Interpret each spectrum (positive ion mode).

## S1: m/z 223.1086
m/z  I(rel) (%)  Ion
103.0554  14.1  C8H7+
120.0812  100.0  C8H10N+
121.0848  10.5
149.1099  6.0
152.9525  6.9
156.9747  9.2
174.9870  7.2
177.1392  5.9
207.1543  8.9
221.1678  8.2
ID: Ion C11H15N2O3+, likely [M+H]+ of C11H14N2O3; structure open. This scan alone may not settle the call. (p = 0.86). Retention time: 0.8 min.

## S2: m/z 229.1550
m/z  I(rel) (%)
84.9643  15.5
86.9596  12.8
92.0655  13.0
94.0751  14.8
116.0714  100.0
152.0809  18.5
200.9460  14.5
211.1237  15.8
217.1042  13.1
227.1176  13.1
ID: Composition C11H21N2O3+; not identified further. This scan alone may not settle the call. Some main peaks are unassigned, so the spectrum may be mixed. Retention time: 1.0 min.

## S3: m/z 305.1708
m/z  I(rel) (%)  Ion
82.0666  12.2
100.0761  100.0  C5H10NO+
132.1026  7.8  C6H14NO2+
146.0808  23.3  C6H12NO3+
211.0860  7.3
245.8937  6.5
259.1662  6.3  C12H23N2O4+ (loss of CH2O2)
263.9058  7.5
285.1264  5.7
287.1451  7.0
ID: Best ion formula, uncertain: C13H25N2O6+. (p = 0.51). Retention time: 1.0 min.

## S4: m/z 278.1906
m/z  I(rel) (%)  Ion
105.0701  50.2  C8H9+
117.0712  59.7  C9H9+
178.0785  43.3  C14H10+•
179.0846  45.8
191.0865  100.0  C15H11+ (loss of C5H13N)
203.0858  57.9
205.1009  56.3  C16H13+ (loss of C4H11N)
218.1094  95.4  C17H14+•
233.1333  56.1  C18H17+ (loss of C2H7N)
234.9537  39.9
ID: Composition C20H24N+; not identified further. This scan alone may not settle the call. (p = 0.98). Retention time: 1.2 min.

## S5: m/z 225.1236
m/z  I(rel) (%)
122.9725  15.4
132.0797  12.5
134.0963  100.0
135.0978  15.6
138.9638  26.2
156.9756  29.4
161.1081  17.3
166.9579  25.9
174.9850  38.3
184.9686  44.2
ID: Best ion formula, uncertain: C11H17N2O3+. Some main peaks are unassigned, so the spectrum may be mixed. Retention time: 1.2 min.

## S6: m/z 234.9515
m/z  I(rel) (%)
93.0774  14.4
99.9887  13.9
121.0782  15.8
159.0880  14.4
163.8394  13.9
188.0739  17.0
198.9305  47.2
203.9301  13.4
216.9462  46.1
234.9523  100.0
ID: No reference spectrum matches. Formula: undetermined. Losses from the precursor: 2 H2O to 198.9305. Retention time: 1.2 min.

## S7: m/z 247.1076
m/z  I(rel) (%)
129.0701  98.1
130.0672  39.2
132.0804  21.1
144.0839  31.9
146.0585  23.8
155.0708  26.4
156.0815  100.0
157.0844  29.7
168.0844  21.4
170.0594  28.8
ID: Composition C13H15N2O3+; not identified further. Retention time: 1.4 min.

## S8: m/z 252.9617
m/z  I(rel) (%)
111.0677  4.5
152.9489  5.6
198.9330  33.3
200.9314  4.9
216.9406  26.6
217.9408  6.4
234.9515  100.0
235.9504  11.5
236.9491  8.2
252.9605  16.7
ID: Likely inorganic or metal-containing ion. (p = 0.80). Retention time: 1.4 min.

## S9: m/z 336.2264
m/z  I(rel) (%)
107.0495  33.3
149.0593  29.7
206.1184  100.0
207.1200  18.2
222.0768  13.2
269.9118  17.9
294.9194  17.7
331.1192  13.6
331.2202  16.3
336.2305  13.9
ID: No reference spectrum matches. Formula: undetermined. Fragments with one fitting formula: 107.0495 C7H7O+. Retention time: 1.4 min.

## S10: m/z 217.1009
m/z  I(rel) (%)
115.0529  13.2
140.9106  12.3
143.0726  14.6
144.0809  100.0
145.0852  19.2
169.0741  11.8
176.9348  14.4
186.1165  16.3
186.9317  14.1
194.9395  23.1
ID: Best ion formula, uncertain: C9H17N2O2S+. The call may need more than this one scan. Some main peaks are unassigned, so the spectrum may be mixed. Retention time: 1.5 min.

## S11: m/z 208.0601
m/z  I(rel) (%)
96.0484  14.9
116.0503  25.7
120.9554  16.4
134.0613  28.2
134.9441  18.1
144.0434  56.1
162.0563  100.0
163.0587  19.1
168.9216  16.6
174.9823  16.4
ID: Composition C10H10NO4+; not identified further. This scan alone may not settle the call. Retention time: 1.5 min.

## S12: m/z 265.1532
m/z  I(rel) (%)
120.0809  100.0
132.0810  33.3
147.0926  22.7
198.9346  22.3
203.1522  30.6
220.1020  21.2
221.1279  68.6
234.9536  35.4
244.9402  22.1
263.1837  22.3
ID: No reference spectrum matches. Formula: undetermined. Fragments with one fitting formula: 132.0810 C9H10N+, 120.0809 C8H10N+. Retention time: 1.5 min.

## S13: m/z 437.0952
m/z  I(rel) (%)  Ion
162.0562  11.9  C9H8NO2+
230.0431  100.0  C10H9NNaO4+
231.0468  12.1
246.0059  3.0
282.0291  5.2
337.0742  4.4
383.0810  3.3
393.0663  4.5
411.0730  4.5
ID: Best ion formula, uncertain: C20H18N2NaO8+. (p = 0.87). Retention time: 1.6 min.

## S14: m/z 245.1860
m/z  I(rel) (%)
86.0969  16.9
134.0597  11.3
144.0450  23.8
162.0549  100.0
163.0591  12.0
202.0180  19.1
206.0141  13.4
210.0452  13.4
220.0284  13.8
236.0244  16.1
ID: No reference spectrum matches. Formula: undetermined. Fragments with one fitting formula: 86.0969 C5H12N+. Retention time: 1.6 min.

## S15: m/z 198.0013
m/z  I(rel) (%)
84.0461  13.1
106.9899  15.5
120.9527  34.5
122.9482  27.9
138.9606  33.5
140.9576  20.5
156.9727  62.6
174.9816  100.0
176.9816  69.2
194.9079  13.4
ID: Likely inorganic or metal-containing ion. This scan alone may not settle the call. (p = 0.77). Retention time: 1.9 min.

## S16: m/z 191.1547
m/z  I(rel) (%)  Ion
89.0370  1.9
109.0755  1.5  C6H9N2+ (loss of C6H10)
121.0760  1.7  C7H9N2+ (loss of C5H10)
137.1085  1.8  C8H13N2+ (loss of C4H6)
149.1084  17.7  C9H13N2+ (loss of C3H6)
150.1135  8.0
163.1229  6.0  C10H15N2+ (loss of C2H4)
176.1284  1.7
189.1358  1.5
191.1553  100.0  C12H19N2+ (precursor)
ID: Best ion formula, uncertain: C12H19N2+. (p = 0.57). Retention time: 1.9 min.

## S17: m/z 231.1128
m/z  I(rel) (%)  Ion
118.0647  17.9  C8H8N+
130.0666  48.4
143.0734  100.0  C10H9N+•
154.0663  21.3  C11H8N+ (loss of C2H7NO2)
156.0862  22.1
157.0869  21.7
158.0975  96.4  C11H12N+ (loss of C2H3NO2)
168.0818  47.1  C12H10N+ (loss of CH5NO2)
169.0856  15.6
191.9385  17.3
ID: Ion C13H15N2O2+, likely [M+H]+ of C13H14N2O2; structure open. (p = 0.79). Retention time: 1.9 min.
Structure candidates for C13H14N2O2 [M+H]+, most likely first: N-[2-(2-methyl-1H-indol-3-yl)ethyl]-2-oxoacetamide, Cc1[nH]c2ccccc2c1CCNC(=O)C=O 19%; Tetrahydroharman-3-carboxylic acid, CC1NC(C(=O)O)Cc2c1[nH]c1ccccc21 10%; other 71%

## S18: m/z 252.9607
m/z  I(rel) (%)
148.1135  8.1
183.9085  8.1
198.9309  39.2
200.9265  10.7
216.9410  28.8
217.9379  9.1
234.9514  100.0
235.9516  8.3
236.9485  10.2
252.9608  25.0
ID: Likely inorganic or metal-containing ion. This scan alone may not settle the call. (p = 0.78). Retention time: 2.0 min.

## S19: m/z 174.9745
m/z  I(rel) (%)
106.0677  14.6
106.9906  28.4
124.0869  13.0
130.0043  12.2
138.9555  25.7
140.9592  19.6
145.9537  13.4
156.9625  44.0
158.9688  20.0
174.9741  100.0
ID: Likely inorganic or metal-containing ion. (p = 0.65). Retention time: 2.0 min.

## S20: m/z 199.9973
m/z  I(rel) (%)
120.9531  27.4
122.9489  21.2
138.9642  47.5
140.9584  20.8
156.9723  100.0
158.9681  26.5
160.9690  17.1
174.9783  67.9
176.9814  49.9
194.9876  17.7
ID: Likely inorganic or metal-containing ion. (p = 0.65). Retention time: 2.1 min.

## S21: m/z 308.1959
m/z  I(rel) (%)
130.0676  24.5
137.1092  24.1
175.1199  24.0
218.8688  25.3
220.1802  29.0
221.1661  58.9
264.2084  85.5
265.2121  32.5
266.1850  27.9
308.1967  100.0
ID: Best ion formula, uncertain: C16H26N3O3+. This scan alone may not settle the call. Retention time: 2.2 min.

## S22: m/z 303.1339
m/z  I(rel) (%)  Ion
86.0965  16.4  C5H12N+
182.0915  9.1
195.0923  100.0  C13H11N2+
196.0916  8.3
207.0948  9.3
224.0960  9.2
225.1030  7.8  C14H13N2O+ (loss of C2H6O3)
249.0991  8.5
263.9020  8.2
285.1237  17.9  C16H17N2O3+ (loss of H2O)
ID: Ion C16H19N2O4+, likely [M+H]+ of C16H18N2O4; structure open. (p = 0.72). Retention time: 2.2 min.
Structure candidates for C16H18N2O4 [M+H]+, most likely first: Aspergillspin B, OCC(O)C(O)CC(O)c1nccc2c1[nH]c1ccccc12 22%; COC(=O)C1C(c2ccccc2)c2c([nH][nH]c2=O)CC1(C)O 3%; CC(O)C(=O)Nc1c2c(nc3ccccc13)CC(O)CC2O (in silico) 3%; other 72%

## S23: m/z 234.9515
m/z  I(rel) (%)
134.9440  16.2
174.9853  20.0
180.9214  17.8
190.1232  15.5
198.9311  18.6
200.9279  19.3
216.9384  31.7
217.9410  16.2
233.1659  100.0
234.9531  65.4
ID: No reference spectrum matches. Formula: undetermined. Losses from the precursor: 2 H2O to 198.9311. Retention time: 2.2 min.

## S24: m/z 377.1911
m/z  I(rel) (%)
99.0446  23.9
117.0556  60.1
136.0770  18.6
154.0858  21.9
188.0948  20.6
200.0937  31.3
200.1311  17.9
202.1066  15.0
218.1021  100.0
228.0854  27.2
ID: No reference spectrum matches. Formula: undetermined. Fragments with one fitting formula: 117.0556 C5H9O3+, 99.0446 C5H7O2+. Retention time: 2.3 min.

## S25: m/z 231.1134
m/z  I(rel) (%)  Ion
91.0555  13.4
118.0644  12.3
130.0659  14.7  C9H8N+
143.0737  43.1  C10H9N+•
144.0801  18.6
154.0701  14.8
155.0756  22.1
158.0966  100.0  C11H12N+ (loss of C2H3NO2)
159.1003  14.4
168.0823  26.0
ID: Ion C13H15N2O2+, likely [M+H]+ of C13H14N2O2; structure open. (p = 0.78). Retention time: 2.4 min.
Structure candidates for C13H14N2O2 [M+H]+, most likely first: Tetrahydroharman-3-carboxylic acid, CC1NC(C(=O)O)Cc2c1[nH]c1ccccc21 23%; other 77%

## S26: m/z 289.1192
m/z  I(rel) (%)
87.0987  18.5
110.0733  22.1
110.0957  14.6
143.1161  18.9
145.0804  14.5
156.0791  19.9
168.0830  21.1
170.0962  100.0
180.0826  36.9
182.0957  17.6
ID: Best ion formula, uncertain: C15H17N2O4+. Some main peaks are unassigned, so the spectrum may be mixed. Retention time: 2.5 min.

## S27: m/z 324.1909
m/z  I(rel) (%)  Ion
110.0690  19.9
121.0764  91.3  C7H9N2+
147.0929  100.0  C9H11N2+
149.0722  56.6  C8H9N2O+
156.0785  22.0
165.1024  45.2  C9H13N2O+
167.0818  26.7  C8H11N2O2+
195.0848  20.7
234.1622  46.9  C15H22O2+•
324.1907  34.1  C16H26N3O4+ (precursor)
ID: Ion C16H26N3O4+, likely [M+H]+ of C16H25N3O4; structure open. This scan alone may not settle the call. (p = 0.72). Retention time: 2.5 min.

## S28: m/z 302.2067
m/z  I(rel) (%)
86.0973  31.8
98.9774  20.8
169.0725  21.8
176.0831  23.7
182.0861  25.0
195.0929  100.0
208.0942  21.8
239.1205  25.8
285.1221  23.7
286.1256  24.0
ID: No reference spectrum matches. Formula: undetermined. Fragments with one fitting formula: 86.0973 C5H12N+. Retention time: 2.5 min.

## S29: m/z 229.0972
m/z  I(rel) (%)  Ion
115.0535  11.8
142.0640  7.5
157.0849  5.6
158.0951  8.4
168.0806  7.5  C12H10N+ (loss of CH3NO2)
176.9830  6.2
182.0855  6.7
183.0922  100.0  C12H11N2+ (loss of CH2O2)
184.0944  20.1
229.0973  7.1  C13H13N2O2+ (precursor)
ID: Ion C13H13N2O2+, likely [M+H]+ of C13H12N2O2; structure open. (p = 0.80). Retention time: 2.5 min.

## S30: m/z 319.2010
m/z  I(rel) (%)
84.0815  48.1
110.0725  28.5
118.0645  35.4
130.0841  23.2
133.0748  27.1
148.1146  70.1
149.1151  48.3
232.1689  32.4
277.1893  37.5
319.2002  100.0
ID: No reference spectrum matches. Formula: undetermined. Fragments with one fitting formula: 84.0815 C5H10N+. Retention time: 2.5 min.

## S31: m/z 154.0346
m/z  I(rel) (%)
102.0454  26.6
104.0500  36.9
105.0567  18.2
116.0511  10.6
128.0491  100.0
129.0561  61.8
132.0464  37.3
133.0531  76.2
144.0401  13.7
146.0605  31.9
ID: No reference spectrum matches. Formula: undetermined. Fragments with one fitting formula: 104.0500 C7H6N+. Retention time: 2.6 min.

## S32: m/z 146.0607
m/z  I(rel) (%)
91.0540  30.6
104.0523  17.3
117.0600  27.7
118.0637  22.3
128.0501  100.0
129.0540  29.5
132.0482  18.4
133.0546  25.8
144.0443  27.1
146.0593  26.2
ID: Best ion formula, uncertain: C9H8NO+. May be an in-source fragment. Retention time: 2.6 min.

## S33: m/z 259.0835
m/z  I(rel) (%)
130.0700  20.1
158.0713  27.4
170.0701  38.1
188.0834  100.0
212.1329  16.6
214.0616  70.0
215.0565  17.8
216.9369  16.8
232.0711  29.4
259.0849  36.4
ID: Composition C12H11N4O3+; not identified further. This scan alone may not settle the call. Retention time: 2.6 min.

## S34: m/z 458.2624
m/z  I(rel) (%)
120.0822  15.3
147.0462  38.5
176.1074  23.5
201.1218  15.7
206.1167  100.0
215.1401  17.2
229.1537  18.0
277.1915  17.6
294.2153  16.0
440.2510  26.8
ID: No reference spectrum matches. Formula: undetermined. Retention time: 2.6 min.

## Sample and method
Sample origin: Mus musculus
Mass spectrometer: maXis
Study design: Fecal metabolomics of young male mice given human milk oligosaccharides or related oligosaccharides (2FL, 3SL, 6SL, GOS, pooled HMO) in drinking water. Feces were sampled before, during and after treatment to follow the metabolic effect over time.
Treatment: drinking water only (control)
Method: C18 reverse phase, positive ESI LC-MS/MS
Material: feces
Time: d0 pre treatment
Treatment stage: Pre-treatment
Tags: Metabolomics
